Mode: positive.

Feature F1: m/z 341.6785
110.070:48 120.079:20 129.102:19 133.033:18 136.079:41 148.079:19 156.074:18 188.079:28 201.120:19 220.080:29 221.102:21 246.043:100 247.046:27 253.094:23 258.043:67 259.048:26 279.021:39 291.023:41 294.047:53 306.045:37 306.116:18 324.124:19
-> Fragments with one fitting formula: 129.102 C6H13N2O+, 110.070 C5H8N3+. No confident formula. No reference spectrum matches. Elutes at 1.8 min.

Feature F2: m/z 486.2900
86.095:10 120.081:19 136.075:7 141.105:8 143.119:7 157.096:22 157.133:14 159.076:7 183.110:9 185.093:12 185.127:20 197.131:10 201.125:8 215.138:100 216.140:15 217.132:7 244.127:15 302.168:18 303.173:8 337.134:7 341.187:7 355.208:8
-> Ion C22H40N5O7+, likely [M+H]+ of C22H39N5O7; structure open. Likely class: Polypeptides. (p = 0.82). Elutes at 1.8 min.
Peak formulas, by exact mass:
86.095 C5H12N+
136.075 C8H10NO+
157.096 C7H13N2O2+
157.133 C8H17N2O+
159.076 C6H11N2O3+
185.093 C11H11N3+•
185.127 C9H17N2O2+
197.131 C15H17+
215.138 C10H19N2O3+
217.132 C13H17N2O+

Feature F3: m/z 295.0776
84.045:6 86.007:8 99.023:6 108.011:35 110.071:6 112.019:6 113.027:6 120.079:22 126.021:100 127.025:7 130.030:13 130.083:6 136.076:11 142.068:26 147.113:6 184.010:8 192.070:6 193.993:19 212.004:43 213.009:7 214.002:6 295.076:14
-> Ion C10H19N2O4S2+, likely [M+H]+ of C10H18N2O4S2; structure open. A better scan would help confirm this. (p = 0.75). Elutes at 1.9 min.
Candidates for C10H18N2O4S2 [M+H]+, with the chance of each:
CCC(C)C1=NC(C(=O)NCCS(=O)(=O)O)CS1 (0.34)
none of these (0.66)
Peak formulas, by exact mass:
84.045 C4H6NO+
108.011 C2H6NO2S+
120.079 C8H10N+
126.021 C2H8NO3S+
142.068 C7H12NS+
147.113 C6H15N2O2+
193.993 C5H8NO3S2+
212.004 C5H10NO4S2+ loss of C5H9N
295.076 C10H19N2O4S2+ (precursor)

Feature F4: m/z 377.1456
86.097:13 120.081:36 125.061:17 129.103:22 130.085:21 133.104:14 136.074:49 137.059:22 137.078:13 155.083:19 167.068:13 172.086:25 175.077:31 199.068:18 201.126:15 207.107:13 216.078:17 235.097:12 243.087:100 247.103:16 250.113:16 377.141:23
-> [M+H]+ of C17H20N4O6; best candidate, uncertain: Riboflavin, Cc1cc2nc3c(=O)[nH]c(=O)nc-3n(CC(O)C(O)C(O)CO)c2cc1C. Likely class: Pteridines and derivatives. (p = 0.58). Elutes at 1.9 min.
Candidates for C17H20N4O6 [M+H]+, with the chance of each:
Riboflavin, Cc1cc2nc3c(=O)[nH]c(=O)nc-3n(CC(O)C(O)C(O)CO)c2cc1C (0.58)
none of these (0.42)
Peak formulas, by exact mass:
120.081 C8H10N+
129.103 C6H13N2O+
130.085 C6H12NO2+
136.074 C8H10NO+
137.059 C8H9O2+
167.068 C7H9N3O2+•
172.086 C10H10N3+
201.126 C14H17O+
207.107 C6H15N4O4+
216.078 C13H12O3+•
235.097 C14H11N4+
243.087 C12H11N4O2+
247.103 C8H15N4O5+
377.141 C17H21N4O6+ (precursor)

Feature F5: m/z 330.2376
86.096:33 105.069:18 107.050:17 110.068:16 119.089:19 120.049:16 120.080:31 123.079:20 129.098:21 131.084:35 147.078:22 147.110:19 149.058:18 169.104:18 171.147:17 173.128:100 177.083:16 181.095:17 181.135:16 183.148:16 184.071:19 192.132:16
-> Best ion formula, uncertain: C16H32N3O4+. The call may need more than this one scan. (p = 0.62). Elutes at 1.9 min.
Peak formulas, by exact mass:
86.096 C5H12N+
105.069 C8H9+
120.080 C8H10N+
123.079 C6H9N3+•
131.084 C10H11+
147.078 C8H9N3+•
149.058 C9H9O2+
173.128 C8H17N2O2+
183.148 C10H19N2O+
192.132 C7H18N3O3+

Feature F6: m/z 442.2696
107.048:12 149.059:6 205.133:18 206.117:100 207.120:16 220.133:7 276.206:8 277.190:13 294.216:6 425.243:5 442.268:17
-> Ion C25H36N3O4+, likely [M+H]+ of C25H35N3O4; structure open. Likely class: Phenols. (p = 0.88). Elutes at 1.9 min.
Candidates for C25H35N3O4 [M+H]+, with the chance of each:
NCCCCN(CCCNC(=O)CCc1ccc(O)cc1)C(=O)CCc1ccc(O)cc1 (in silico) (0.11)
O=C(CCc1ccc(O)cc1)NCCCCNCCCNC(=O)CCc1ccc(O)cc1 (in silico) (0.05)
none of these (0.84)
Peak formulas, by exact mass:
107.048 C7H7O+
149.059 C9H9O2+
205.133 C12H17N2O+
206.117 C12H16NO2+
276.206 C16H26N3O+
277.190 C16H25N2O2+
294.216 C16H28N3O2+
425.243 C25H33N2O4+ loss of NH3
442.268 C25H36N3O4+ (precursor)

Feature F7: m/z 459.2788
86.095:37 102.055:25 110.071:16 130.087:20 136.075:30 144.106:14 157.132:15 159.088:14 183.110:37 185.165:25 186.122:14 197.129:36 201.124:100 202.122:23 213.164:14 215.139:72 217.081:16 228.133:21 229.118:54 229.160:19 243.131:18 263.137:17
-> Ion C21H39N4O7+, likely [M+H]+ of C21H38N4O7; structure open. Elutes at 1.9 min.

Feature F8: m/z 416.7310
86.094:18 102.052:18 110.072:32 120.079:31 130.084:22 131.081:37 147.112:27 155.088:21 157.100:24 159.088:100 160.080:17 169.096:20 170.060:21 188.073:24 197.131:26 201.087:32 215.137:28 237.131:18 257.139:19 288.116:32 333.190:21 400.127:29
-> Fragments with one fitting formula: 169.096 C8H13N2O2+, 147.112 C6H15N2O2+, 131.081 C5H11N2O2+. No confident formula. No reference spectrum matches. Elutes at 2.0 min.

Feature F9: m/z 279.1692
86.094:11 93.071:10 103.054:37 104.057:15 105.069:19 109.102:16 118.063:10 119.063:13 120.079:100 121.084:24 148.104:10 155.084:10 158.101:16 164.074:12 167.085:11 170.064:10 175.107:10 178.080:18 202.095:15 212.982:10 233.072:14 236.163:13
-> Ion C15H23N2O3+, likely [M+H]+ of C15H22N2O3; structure open. Likely class: Carboxylic acids and derivatives. (p = 0.80). Elutes at 2.0 min.
Candidates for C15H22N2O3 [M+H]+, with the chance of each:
H-Phe-Leu-OH, CC(C)CC(NC(=O)C(N)Cc1ccccc1)C(=O)O (0.15)
Phenylalanylisoleucine, CCC(C)C(NC(=O)C(N)Cc1ccccc1)C(=O)O (0.04)
none of these (0.81)
Peak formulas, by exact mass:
103.054 C8H7+
105.069 C8H9+
120.079 C8H10N+
155.084 C12H11+
167.085 C13H11+
175.107 C7H15N2O3+
236.163 C14H22NO2+ loss of HNCO

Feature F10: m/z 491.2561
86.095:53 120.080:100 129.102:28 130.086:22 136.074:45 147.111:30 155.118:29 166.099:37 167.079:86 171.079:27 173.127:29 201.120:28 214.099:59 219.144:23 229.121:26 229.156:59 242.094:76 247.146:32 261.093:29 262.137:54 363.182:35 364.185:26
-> Fragments with one fitting formula: 130.086 C6H12NO2+, 120.080 C8H10N+. No confident formula. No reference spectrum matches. Elutes at 2.0 min.

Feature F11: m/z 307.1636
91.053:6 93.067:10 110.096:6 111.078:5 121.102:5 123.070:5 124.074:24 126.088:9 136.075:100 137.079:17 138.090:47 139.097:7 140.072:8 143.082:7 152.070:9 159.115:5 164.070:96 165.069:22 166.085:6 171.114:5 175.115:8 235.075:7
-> Best ion formula, uncertain: C16H23N2O4+. A better scan would help confirm this. (p = 0.73). Elutes at 2.0 min.
Peak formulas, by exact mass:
110.096 C7H12N+
136.075 C8H10NO+
138.090 C8H12NO+
152.070 C8H10NO2+
159.115 C12H15+
164.070 C9H10NO2+
165.069 C13H9+
166.085 C9H12NO2+

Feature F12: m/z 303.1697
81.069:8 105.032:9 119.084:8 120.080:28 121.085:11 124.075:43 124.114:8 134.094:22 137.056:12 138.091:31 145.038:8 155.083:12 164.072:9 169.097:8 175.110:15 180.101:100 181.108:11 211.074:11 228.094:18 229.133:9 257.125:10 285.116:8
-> Ion C17H23N2O3+, likely [M+H]+ of C17H22N2O3; structure open. (p = 0.78). Elutes at 2.0 min.
Peak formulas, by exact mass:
81.069 C6H9+
105.032 C7H5O+
119.084 C9H11+
120.080 C8H10N+
124.075 C7H10NO+
138.091 C8H12NO+
169.097 C8H13N2O2+
180.101 C10H14NO2+
181.108 C10H15NO2+•
211.074 C14H11O2+ loss of C3H12N2O
229.133 C14H17N2O+ loss of C3H6O2

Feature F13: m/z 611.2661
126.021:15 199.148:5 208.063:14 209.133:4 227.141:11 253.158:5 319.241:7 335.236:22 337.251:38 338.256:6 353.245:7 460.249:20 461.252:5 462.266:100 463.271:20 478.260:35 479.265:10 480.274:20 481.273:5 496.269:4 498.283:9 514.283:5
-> Ion C26H47N2O10S2+, likely [M+NH4]+ of C26H43NO10S2; structure open. A better scan would help confirm this. (p = 0.75). Elutes at 2.1 min.
Peak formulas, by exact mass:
126.021 C2H8NO3S+
208.063 C7H14NO4S+
227.141 C16H19O+
253.158 C18H21O+
319.241 C24H31+
462.266 C22H40NO9+
514.283 C26H44NO7S+ loss of H3NO3S

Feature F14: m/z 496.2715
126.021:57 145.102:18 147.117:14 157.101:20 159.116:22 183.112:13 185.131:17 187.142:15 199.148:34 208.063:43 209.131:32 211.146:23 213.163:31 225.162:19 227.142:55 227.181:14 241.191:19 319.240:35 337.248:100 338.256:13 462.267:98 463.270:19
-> Best ion formula, uncertain: C26H42NO6S+. Elutes at 2.1 min.

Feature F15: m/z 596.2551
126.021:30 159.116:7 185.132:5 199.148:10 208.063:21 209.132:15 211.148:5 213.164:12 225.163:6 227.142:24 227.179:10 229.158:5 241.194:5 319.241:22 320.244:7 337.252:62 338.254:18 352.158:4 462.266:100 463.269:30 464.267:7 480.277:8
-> Tentatively 3-Sulfocholyltaurine, CC(CCC(=O)NCCS(=O)(=O)O)C1CCC2C3C(O)CC4CC(OS(=O)(=O)O)CCC4(C)C3CC(O)C12C or a related isomer (C26H45NO10S2, [M+H]+). Likely class: Steroids and steroid derivatives. (p = 0.53). Elutes at 2.1 min.
Candidates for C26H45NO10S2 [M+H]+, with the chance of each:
3-Sulfocholyltaurine, CC(CCC(=O)NCCS(=O)(=O)O)C1CCC2C3C(O)CC4CC(OS(=O)(=O)O)CCC4(C)C3CC(O)C12C (0.40)
CC(CCC(=O)NCCS(=O)(=O)O)C1CCC2C3C(OS(=O)(=O)O)CC4CC(O)CCC4(C)C3CC(O)C12C (0.13)
CC(CCC(=O)NCCS(=O)(=O)O)C1CCC2C3C(OS(=O)(=O)O)C(O)C4CC(O)CCC4(C)C3CCC12C (0.06)
none of these (0.41)
Peak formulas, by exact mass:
126.021 C2H8NO3S+
159.116 C12H15+
185.132 C14H17+
199.148 C15H19+
208.063 C7H14NO4S+
209.132 C16H17+
213.164 C16H21+
225.163 C17H21+
227.142 C16H19O+
227.179 C17H23+
229.158 C16H21O+
241.194 C18H25+
319.241 C24H31+
337.252 C24H33O+
352.158 C14H26NO9+
464.267 C22H42NO7S+

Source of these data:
Organism or sample type: Mus musculus
Instrument: impact
Study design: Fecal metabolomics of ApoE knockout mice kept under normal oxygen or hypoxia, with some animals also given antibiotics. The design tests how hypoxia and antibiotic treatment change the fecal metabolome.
Genotype: ApoE knockout
Material: feces
Dataset: ApoE-Knockout Mice Hypoxia Antibiotics
